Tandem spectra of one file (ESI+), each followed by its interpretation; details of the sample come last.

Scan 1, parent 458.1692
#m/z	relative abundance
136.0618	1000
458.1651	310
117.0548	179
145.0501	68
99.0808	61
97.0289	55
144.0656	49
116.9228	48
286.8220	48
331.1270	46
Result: By mass alone: 136.0618 C5H6N5+, 117.0548 C5H9O3+, 99.0808 C6H11O+, 97.0289 C5H5O2+. Possible markers: 136.0618 (protonated adenine). Eluted at 1.9 min.

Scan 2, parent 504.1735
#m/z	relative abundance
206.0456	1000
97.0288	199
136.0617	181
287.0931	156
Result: By mass alone: 136.0617 C5H6N5+, 97.0288 C5H5O2+. Possible markers: 136.0617 (protonated adenine). Eluted at 1.9 min.

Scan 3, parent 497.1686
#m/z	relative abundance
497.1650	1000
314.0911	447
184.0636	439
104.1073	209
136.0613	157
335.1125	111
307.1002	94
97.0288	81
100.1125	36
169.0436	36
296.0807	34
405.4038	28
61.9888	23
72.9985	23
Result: By mass alone: 104.1073 C5H14NO+, 100.1125 C6H14N+, 97.0288 C5H5O2+. Possible markers: 104.1073 (choline). Eluted at 1.9 min.

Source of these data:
Species: Amelanchier arborea
MS platform: Orbitrap Fusion
Setting: botanical garden, adult live plants
Material: leaf
Study: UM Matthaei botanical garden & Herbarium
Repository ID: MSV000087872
